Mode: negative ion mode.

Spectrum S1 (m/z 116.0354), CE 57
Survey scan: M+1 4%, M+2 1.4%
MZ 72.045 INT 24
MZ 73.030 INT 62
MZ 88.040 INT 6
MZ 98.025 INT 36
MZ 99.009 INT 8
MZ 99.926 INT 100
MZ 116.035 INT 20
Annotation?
Ion formula C4H6NO3-; adduct and structure open. Confidence 1.00. tR 719 s.

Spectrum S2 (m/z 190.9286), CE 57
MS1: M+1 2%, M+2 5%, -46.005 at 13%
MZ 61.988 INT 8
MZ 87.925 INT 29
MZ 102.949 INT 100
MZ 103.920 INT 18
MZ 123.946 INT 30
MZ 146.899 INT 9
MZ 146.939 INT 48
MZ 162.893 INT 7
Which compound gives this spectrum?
Likely inorganic or metal-containing ion. Confidence 0.80. tR 719 s.

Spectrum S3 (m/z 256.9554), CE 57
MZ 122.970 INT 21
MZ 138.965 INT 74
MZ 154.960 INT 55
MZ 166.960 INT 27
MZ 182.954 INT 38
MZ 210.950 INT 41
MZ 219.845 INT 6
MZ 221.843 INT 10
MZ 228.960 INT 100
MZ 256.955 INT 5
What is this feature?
Likely inorganic or metal-containing ion. Confidence 0.80. tR 719 s.

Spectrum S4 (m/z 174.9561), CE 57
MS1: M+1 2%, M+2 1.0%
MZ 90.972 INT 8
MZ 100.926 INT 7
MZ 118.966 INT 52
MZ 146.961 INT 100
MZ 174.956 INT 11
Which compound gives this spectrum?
Likely calcium adduct ion: CaC3H3O6-. Confidence 0.89. tR 720 s.

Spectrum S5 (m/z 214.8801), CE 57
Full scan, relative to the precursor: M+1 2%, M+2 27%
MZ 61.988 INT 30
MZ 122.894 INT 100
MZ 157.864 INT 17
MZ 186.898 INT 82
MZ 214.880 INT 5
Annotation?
Likely inorganic or metal-containing ion. Confidence 0.80. tR 720 s.

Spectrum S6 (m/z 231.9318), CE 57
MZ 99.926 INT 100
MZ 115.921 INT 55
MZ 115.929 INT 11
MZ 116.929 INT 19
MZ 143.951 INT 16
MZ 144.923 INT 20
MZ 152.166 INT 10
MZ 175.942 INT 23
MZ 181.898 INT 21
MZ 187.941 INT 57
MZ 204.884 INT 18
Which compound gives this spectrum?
Likely inorganic or metal-containing ion. Confidence 0.80. tR 721 s.

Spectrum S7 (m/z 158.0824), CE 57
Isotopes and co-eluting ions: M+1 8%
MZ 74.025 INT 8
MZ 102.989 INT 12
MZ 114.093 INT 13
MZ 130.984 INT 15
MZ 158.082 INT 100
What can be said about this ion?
C7H12NO3-; most likely C7H13NO3 as [M-H]-. No structure assigned. tR 721 s.

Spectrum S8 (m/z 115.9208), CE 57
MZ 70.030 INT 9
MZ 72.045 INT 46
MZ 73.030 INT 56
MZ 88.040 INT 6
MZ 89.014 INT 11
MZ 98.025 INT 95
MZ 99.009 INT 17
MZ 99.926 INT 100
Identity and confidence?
Unassigned. The spectrum may be mixed. tR 722 s.

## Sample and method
Study organism: Eggerthella lenta
Instrument: Thermo Q Exactive HF hybrid Orbitrap
Sample metadata: time: 56; sample: R_c_TP4i_1; strain: c; time point: TP4; arg group: R; chromatography: HILIC; ACQUITY UPLC BEH Amide (150 x 2.1mm,1.7um)
Project: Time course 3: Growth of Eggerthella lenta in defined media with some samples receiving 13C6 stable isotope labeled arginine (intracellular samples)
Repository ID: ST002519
